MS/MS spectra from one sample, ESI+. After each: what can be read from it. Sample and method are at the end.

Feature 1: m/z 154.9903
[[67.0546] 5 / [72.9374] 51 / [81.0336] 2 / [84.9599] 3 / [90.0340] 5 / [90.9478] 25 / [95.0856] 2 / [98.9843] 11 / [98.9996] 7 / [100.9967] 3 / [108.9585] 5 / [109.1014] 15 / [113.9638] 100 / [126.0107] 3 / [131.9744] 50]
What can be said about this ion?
Likely inorganic or metal-containing ion. Confidence 0.80. Elutes at 2.4 min.

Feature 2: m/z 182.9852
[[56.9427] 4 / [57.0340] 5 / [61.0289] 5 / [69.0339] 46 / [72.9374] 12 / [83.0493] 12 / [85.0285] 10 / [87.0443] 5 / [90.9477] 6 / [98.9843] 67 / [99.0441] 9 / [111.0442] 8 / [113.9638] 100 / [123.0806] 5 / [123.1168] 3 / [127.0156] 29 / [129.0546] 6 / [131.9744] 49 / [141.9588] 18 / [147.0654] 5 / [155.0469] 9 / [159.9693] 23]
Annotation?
Likely inorganic or metal-containing ion. Confidence 0.80. Elutes at 2.4 min.

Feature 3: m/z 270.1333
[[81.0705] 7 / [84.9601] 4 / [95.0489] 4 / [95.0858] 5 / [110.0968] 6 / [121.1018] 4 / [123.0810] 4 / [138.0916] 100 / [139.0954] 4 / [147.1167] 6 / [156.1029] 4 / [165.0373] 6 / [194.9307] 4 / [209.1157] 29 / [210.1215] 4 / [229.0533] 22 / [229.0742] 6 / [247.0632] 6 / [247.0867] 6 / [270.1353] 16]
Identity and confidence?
Neutral losses: C5H8O4 to 138.0916. By mass alone: 138.0916 C8H12NO+, 110.0968 C7H12N+, 81.0705 C6H9+. Candidate ion formulas, none certain: C13H20NO5+ 0.48. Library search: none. Elutes at 2.4 min.

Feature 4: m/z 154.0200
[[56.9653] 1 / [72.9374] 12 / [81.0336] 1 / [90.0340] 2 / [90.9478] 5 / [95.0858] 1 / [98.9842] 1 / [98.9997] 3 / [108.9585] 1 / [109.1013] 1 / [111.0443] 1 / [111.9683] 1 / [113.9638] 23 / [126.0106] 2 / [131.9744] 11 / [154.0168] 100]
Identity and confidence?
Likely inorganic or metal-containing ion. Confidence 0.80. Elutes at 2.4 min.

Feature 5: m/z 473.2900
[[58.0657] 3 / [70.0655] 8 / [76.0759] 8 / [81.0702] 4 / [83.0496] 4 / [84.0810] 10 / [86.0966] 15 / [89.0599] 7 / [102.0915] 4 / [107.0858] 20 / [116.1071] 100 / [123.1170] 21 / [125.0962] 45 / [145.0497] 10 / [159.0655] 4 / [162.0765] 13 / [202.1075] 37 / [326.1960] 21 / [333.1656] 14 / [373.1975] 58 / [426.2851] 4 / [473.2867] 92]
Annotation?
By mass alone: 125.0962 C8H13O+, 123.1170 C9H15+, 116.1071 C6H14NO+, 107.0858 C8H11+, 89.0599 C4H9O2+, 86.0966 C5H12N+, 84.0810 C5H10N+, 76.0759 C3H10NO+, 70.0655 C4H8N+. Possible markers: 86.0966 (leucine or isoleucine immonium). No formula scored well. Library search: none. Elutes at 2.4 min.

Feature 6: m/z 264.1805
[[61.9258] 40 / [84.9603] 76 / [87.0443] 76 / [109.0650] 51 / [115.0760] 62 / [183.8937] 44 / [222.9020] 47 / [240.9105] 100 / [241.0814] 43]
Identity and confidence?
Composition C12H26NO5+; not identified further. This scan alone may not settle the call. Elutes at 2.4 min.

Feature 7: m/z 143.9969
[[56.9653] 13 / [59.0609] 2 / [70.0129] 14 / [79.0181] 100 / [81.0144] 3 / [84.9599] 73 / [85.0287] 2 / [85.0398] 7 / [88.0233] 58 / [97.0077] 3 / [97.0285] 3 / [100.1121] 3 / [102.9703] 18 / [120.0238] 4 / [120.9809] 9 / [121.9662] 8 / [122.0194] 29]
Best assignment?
By mass alone: 79.0181 C5H3O+. No formula scored well. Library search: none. Elutes at 2.5 min.

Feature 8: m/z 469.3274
[[54.9847] 2 / [66.9809] 2 / [81.0700] 5 "C6H9+" / [102.0914] 100 "C5H12NO+" / [123.1174] 18 "C9H15+" / [124.1501] 2 / [133.0862] 3 / [168.1383] 4 / [184.1696] 4 / [469.3286] 61 "C25H45N2O6+ (precursor)"]
Identity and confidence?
Ion formula probably C25H45N2O6+. Confidence 0.52. Elutes at 2.5 min.

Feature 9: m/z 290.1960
[[81.0701] 4 / [83.0492] 3 / [95.0492] 3 / [95.0856] 5 "C7H11+" / [97.0648] 3 / [107.0856] 8 "C8H11+" / [109.0648] 3 / [111.0805] 24 "C7H11O+" / [123.1169] 3 / [125.0963] 3 / [153.0910] 14 "C9H13O2+" / [167.1076] 3 / [169.0861] 66 / [170.0892] 3 / [177.0911] 2 / [185.1173] 26 "C10H17O3+" / [195.1017] 100 "C11H15O3+ (C3H13NO2 lost)" / [196.1057] 6 / [202.1075] 6 "C9H16NO4+ (C5H12O lost)" / [209.1172] 3 / [227.1281] 94 "C12H19O4+ (C2H9NO lost)" / [228.1310] 6]
Identity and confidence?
Ion formula probably C14H28NO5+. Confidence 0.56. Elutes at 2.5 min.

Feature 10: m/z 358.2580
[[55.0548] 3 / [72.0811] 32 "C4H10N+" / [85.0651] 3 / [86.0966] 100 "C5H12N+" / [95.0852] 4 / [96.9250] 3 / [99.0441] 5 "C5H7O2+" / [102.0913] 13 "C5H12NO+" / [123.0424] 3 / [123.1172] 5 "C9H15+" / [146.1177] 30 "C7H16NO2+" / [153.0908] 6 "C9H13O2+" / [185.1649] 62 / [211.1335] 14 "C12H19O3+" / [213.1604] 24 / [218.1391] 4 "C10H20NO4+" / [227.0605] 3 / [245.1842] 4 / [258.1686] 29 / [277.1794] 5 "C17H25O3+ (C2H11NO2 lost)" / [295.1901] 6 "C17H27O4+ (C2H9NO lost)" / [358.2610] 33 "C19H36NO5+ (precursor)"]
Best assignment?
Ion formula probably C19H36NO5+. This scan alone may not settle the call. Confidence 0.84. Elutes at 2.5 min.

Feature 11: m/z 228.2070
[[57.0704] 4 "C4H9+" / [72.0811] 100 "C4H10N+" / [84.9597] 2 / [95.0855] 2 / [107.0854] 4 "C8H11+" / [111.0805] 6 "C7H11O+" / [128.9509] 4 / [153.0910] 4 / [156.1385] 53 "C9H18NO+ (C3H8N2 lost)" / [157.1423] 2 / [163.9401] 9 / [169.0860] 6 / [177.0185] 2 / [181.9508] 5 / [183.1493] 53 "C10H19N2O+ (C2H7N lost)" / [195.1019] 5 / [210.1852] 10]
What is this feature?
Ion formula probably C12H26N3O+. Confidence 0.58. Elutes at 2.5 min.

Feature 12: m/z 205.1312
[[56.9654] 5 / [84.9599] 8 / [107.8885] 5 / [107.8969] 5 / [113.9641] 28 / [131.9749] 7 / [141.9782] 8 / [145.1014] 10 / [178.1205] 75 "C9H17NNaO+ (HCN lost)" / [205.1318] 100 "C10H18N2NaO+ (precursor)"]
Best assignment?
Ion formula probably C10H18N2NaO+. Confidence 0.79. Elutes at 2.5 min.

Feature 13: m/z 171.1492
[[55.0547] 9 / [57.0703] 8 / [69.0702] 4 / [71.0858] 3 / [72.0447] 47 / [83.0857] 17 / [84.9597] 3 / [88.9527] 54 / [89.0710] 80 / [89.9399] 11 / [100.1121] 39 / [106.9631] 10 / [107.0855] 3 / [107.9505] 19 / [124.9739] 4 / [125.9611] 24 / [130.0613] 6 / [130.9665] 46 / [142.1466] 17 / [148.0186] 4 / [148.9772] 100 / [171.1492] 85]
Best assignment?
Ion C9H19N2O+, likely [M+H]+ of C9H18N2O; structure open. Elutes at 2.5 min.

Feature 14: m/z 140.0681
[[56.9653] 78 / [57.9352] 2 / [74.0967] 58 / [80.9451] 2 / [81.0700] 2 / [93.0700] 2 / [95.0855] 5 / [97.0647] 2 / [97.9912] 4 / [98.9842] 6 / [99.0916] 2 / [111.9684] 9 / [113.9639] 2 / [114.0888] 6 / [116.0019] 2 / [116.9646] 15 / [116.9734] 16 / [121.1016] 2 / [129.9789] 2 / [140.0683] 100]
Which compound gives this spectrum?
No formula scored well. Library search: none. Elutes at 2.5 min.

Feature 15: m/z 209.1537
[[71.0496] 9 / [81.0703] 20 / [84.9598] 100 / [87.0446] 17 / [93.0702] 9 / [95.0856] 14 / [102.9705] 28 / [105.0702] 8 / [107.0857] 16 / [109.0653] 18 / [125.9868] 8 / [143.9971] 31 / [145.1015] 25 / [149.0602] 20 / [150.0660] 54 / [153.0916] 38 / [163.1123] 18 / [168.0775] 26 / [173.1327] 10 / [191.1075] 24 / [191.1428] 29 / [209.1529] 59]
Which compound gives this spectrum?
Ion C13H21O2+, likely [M+H]+ of C13H20O2; structure open. Elutes at 2.6 min.

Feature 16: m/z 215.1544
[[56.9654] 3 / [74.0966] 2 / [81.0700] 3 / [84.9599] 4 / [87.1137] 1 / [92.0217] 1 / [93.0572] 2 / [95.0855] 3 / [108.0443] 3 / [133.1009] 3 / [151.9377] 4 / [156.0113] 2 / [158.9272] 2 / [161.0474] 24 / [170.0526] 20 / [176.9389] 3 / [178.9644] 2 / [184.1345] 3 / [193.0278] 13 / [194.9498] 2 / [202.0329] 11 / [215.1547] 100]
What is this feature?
By mass alone: 133.1009 C10H13+, 95.0855 C7H11+, 81.0700 C6H9+. No formula scored well. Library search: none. Elutes at 2.6 min.

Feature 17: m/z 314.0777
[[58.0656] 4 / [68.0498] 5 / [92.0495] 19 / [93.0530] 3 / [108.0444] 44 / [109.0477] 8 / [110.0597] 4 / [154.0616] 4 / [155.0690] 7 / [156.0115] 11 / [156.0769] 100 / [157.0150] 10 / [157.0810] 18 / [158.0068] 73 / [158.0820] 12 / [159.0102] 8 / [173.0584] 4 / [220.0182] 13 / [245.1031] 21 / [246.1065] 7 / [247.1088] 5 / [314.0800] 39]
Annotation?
By mass alone: 156.0769 C6H10N3O2+, 108.0444 C6H6NO+, 92.0495 C6H6N+. No formula scored well. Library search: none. Elutes at 2.6 min.

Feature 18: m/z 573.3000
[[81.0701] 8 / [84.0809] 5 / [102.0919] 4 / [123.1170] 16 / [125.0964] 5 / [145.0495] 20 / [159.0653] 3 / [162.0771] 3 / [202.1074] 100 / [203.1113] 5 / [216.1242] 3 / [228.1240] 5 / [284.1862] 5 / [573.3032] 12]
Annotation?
By mass alone: 123.1170 C9H15+, 84.0809 C5H10N+, 81.0701 C6H9+. No formula scored well. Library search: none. Elutes at 2.6 min.

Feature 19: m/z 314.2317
[[58.0656] 100 "C3H8N+" / [81.0700] 10 "C6H9+" / [84.0808] 7 "C5H10N+" / [95.0857] 2 / [101.0233] 8 "C4H5O3+" / [123.1169] 23 "C9H15+" / [127.0365] 3 / [140.1433] 15 "C9H18N+" / [156.0773] 5 / [158.0063] 2 / [175.0971] 2 / [209.0786] 49 / [210.0817] 25 / [213.0733] 25 / [214.0769] 8 / [314.2320] 78 "C17H32NO4+ (precursor)"]
Which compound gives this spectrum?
Composition C17H32NO4+; not identified further. This scan alone may not settle the call. Confidence 0.92. Elutes at 2.6 min.

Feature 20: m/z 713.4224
[[81.0700] 11 "C6H9+" / [84.0809] 27 "C5H10N+" / [99.0443] 5 "C5H7O2+" / [102.0914] 8 "C5H12NO+" / [115.0391] 8 "C5H7O3+" / [123.1167] 29 "C9H15+" / [159.0653] 23 "C7H11O4+" / [166.1590] 8 "C11H20N+" / [202.1071] 6 "C9H16NO4+" / [216.1232] 100 "C10H18NO4+" / [217.1266] 5 / [242.1391] 7 "C12H20NO4+" / [285.1805] 7 "C14H25N2O4+" / [298.2007] 26 "C16H28NO4+" / [299.2012] 2 / [499.3010] 8 "C25H43N2O8+" / [713.4205] 12 "C36H61N2O12+ (precursor)"]
Which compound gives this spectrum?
Ion formula probably C36H61N2O12+. Confidence 0.67. Elutes at 2.7 min.

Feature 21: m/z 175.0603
[[55.0547] 33 "C4H7+" / [57.0341] 14 "C3H5O+" / [59.0496] 15 "C3H7O+" / [61.0290] 16 "C2H5O2+" / [69.0338] 100 "C4H5O+" / [70.0371] 20 / [81.0337] 12 "C5H5O+ (C2H6O4 lost)" / [83.0493] 61 "C5H7O+ (C2H4O4 lost)" / [83.0856] 22 / [85.0286] 25 "C4H5O2+ (C3H6O3 lost)" / [87.0442] 40 "C4H7O2+ (C3H4O3 lost)" / [92.9004] 12 / [97.1012] 34 / [99.0440] 15 "C5H7O2+ (C2H4O3 lost)" / [103.0389] 16 "C4H7O3+ (C3H4O2 lost)" / [111.0443] 27 "C6H7O2+ (CH2O2 + H2O lost)" / [125.0025] 14 / [125.0960] 24 / [129.0550] 21 "C6H9O3+ (CH2O2 lost)" / [147.0652] 27 "C6H11O4+ (CO lost)" / [151.9377] 41 / [175.0596] 11 "C7H11O5+ (precursor)"]
Identity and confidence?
Ion C7H11O5+, likely [M+H]+ of C7H10O5; structure open. Confidence 0.70. Elutes at 2.7 min.
Possible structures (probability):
- O=COC1COC2C(O)COC12 as [M+H]+ 0.41
- [2-(3,4-dihydroxyoxolan-2-yl)-2-hydroxyethyl] formate, O=COCC(O)C1OCC(O)C1O as [M+H-H2O]+ 0.06
- 3,5,10,11-tetraoxatricyclo[6.2.1.02,6]undecan-7-ol, OC1C2COC(O2)C2OCOC12 as [M+H]+ 0.06
- none of these 0.47

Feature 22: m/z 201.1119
[[55.0547] 55 "C4H7+" / [55.9350] 6 / [67.0546] 16 "C5H7+" / [69.0701] 12 "C5H9+" / [71.0494] 12 "C4H7O+" / [81.0701] 32 "C6H9+" / [83.0494] 24 "C5H7O+" / [85.0650] 18 "C5H9O+" / [95.0856] 37 "C7H11+" / [101.0597] 71 "C5H9O2+" / [111.0442] 71 "C6H7O2+ (C4H10O2 lost)" / [128.9508] 33 / [129.0547] 59 "C6H9O3+ (C4H8O lost)" / [131.9745] 16 / [146.9612] 16 / [147.0655] 36 "C6H11O4+ (C4H6 lost)" / [147.1171] 22 / [149.9851] 12 / [165.1277] 6 / [177.9797] 10 / [184.0343] 100 / [201.1122] 72 "C10H17O4+ (precursor)"]
Identity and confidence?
Composition C10H17O4+; not identified further. Confidence 0.93. Elutes at 2.7 min.

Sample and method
Source given for the study: environmental samples
Acquired on: Q Exactive
Preparation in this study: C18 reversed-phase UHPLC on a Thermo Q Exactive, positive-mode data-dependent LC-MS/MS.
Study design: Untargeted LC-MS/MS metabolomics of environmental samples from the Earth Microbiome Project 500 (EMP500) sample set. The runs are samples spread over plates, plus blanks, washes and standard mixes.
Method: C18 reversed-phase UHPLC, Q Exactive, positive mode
Project: EMP 500 Metabolomics
Repository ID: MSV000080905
